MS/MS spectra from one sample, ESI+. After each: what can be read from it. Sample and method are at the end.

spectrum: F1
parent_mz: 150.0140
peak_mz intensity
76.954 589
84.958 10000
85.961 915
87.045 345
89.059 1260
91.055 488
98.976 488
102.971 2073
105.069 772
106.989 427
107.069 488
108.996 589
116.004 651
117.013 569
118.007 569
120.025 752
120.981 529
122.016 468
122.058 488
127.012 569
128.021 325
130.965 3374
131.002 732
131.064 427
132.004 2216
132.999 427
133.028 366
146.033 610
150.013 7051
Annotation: Losses from the precursor: H2O to 132.004. It comes off at 87 s.

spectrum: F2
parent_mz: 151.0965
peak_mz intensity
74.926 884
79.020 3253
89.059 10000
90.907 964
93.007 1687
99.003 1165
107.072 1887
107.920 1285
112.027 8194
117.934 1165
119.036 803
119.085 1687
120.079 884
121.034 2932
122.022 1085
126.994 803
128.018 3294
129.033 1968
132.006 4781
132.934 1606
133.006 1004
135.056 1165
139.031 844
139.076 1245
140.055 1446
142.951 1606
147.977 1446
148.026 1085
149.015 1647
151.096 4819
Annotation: Likely formula C6H14O4 ([M+H]+, ion C6H15O4+). It comes off at 174 s.

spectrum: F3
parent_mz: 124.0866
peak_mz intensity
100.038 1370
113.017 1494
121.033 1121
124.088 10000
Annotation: Best ion formula, uncertain: C6H10N3+. It comes off at 189 s.

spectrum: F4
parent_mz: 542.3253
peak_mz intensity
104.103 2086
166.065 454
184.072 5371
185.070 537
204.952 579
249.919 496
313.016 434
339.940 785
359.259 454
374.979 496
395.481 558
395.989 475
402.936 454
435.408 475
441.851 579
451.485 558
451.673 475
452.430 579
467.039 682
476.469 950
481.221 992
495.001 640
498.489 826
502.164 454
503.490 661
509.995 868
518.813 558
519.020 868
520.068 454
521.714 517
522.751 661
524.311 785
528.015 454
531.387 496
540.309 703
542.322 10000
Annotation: Composition C28H49NO7P+; not identified further. It comes off at 229 s.

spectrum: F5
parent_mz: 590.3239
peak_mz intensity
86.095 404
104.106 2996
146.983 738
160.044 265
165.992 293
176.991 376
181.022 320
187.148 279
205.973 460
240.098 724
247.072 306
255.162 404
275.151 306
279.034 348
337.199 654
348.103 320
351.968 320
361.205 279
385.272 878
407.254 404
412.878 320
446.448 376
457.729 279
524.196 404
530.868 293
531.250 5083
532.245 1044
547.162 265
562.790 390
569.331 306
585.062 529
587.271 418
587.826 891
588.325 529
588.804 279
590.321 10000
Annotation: Probably LPC 22:6, C30H50NO7P, as [M+Na]+. (p = 0.74). It comes off at 253 s.
Peak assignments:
86.095 = C5H12N+
104.106 = C5H14NO+
176.991 = C3H7NaO5P+
187.148 = C14H19+
531.250 = C27H41NaO7P+ (loss of C3H9N)
532.245 = C26H40NNaO7P+ (loss of C4H10)
590.321 = C30H50NNaO7P+ precursor

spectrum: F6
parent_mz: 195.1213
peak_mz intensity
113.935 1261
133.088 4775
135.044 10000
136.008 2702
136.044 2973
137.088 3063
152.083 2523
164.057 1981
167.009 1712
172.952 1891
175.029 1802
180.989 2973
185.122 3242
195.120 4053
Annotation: Best ion formula, uncertain: C11H16NO2+. The selected precursor is its M+1 isotope peak. It comes off at 332 s.

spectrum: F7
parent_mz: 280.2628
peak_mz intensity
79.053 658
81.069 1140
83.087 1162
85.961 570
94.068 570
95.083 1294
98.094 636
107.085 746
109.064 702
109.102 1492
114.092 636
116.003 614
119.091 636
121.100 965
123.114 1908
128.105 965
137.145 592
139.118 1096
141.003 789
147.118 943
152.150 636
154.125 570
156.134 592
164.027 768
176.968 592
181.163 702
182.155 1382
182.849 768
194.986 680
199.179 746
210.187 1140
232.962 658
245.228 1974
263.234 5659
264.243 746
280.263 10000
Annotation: Best ion formula, uncertain: C18H34NO+. It comes off at 357 s.

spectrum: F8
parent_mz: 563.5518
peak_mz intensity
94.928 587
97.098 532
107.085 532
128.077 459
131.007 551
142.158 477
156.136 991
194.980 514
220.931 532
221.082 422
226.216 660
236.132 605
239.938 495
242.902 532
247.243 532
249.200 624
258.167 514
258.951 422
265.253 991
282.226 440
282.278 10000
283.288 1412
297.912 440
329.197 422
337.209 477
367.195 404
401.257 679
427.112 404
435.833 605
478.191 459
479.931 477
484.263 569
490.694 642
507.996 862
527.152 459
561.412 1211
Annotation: Best ion formula, uncertain: C36H71N2O2+. This ion alone may not settle the call. (p = 0.81). It comes off at 414 s.
Peak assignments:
107.085 = C8H11+
142.158 = C9H20N+
226.216 = C14H28NO+
247.243 = C18H31+
265.253 = C18H33O+
282.278 = C18H36NO+

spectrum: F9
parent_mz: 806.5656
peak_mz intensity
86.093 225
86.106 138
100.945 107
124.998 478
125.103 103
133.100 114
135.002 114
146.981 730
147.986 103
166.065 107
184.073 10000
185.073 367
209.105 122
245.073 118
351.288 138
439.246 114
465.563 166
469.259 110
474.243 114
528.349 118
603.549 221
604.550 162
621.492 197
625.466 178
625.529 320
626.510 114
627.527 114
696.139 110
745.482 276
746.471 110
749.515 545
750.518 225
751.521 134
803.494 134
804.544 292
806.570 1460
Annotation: Likely formula C46H80NO8P ([M+H]+, ion C46H81NO8P+). Class: Glycerophospholipids. This scan alone may not settle the call. (p = 0.87). It comes off at 500 s.
Peak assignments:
184.073 = C5H15NO4P+
749.515 = C43H74O8P+ (loss of C3H7N)
806.570 = C46H81NO8P+ precursor

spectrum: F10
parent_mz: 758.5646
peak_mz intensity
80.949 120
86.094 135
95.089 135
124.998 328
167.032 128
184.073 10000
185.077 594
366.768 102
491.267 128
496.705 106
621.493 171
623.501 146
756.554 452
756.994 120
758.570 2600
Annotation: Tentatively the lipid PC 34:2 (C42H80NO8P, [M+H]+). (p = 0.54). It comes off at 680 s.
Peak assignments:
184.073 = C5H15NO4P+
758.570 = C42H81NO8P+ precursor

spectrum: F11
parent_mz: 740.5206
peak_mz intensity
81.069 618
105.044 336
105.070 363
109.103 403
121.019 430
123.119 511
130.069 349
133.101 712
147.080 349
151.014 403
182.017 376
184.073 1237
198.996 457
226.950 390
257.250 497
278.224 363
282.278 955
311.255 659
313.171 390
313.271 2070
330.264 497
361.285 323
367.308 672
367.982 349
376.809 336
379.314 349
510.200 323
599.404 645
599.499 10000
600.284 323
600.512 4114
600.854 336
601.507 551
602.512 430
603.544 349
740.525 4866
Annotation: Best ion formula, uncertain: C41H75NO8P+. Class: Glycerophospholipids. (p = 0.89). It comes off at 685 s.
Peak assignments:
81.069 = C6H9+
133.101 = C10H13+
151.014 = C4H8O4P+
184.073 = C5H15NO4P+
282.278 = C18H36NO+
313.271 = C19H37O3+
330.264 = C18H36NO4+
599.404 = C33H60O7P+
600.512 = C35H71NO4P+
602.512 = C38H68NO4+
740.525 = C41H75NO8P+ precursor

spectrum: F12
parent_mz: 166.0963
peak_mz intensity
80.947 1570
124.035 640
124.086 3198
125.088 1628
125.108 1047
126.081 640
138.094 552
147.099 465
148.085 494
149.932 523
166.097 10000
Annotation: Best ion formula, uncertain: C8H12N3O+. This scan alone may not settle the call. It comes off at 826 s.

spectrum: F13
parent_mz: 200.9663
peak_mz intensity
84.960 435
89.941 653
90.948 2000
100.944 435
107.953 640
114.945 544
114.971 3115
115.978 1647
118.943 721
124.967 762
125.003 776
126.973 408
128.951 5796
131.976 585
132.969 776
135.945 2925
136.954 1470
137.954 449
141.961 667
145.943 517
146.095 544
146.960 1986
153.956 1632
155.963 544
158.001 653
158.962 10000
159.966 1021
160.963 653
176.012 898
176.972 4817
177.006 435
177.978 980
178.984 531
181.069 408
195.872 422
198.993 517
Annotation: Likely inorganic or metal-containing ion. (p = 0.80). It comes off at 901 s.

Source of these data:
Sample origin: Mus musculus
Instrument: Bruker impact HD (Q-TOF)
Preparation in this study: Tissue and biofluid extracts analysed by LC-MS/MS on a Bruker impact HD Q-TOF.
Sample metadata: time: embryonic day 17.5
Title: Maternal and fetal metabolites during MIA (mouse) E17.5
Keywords: Microbiome, pregnancy, fetomaternal
MassIVE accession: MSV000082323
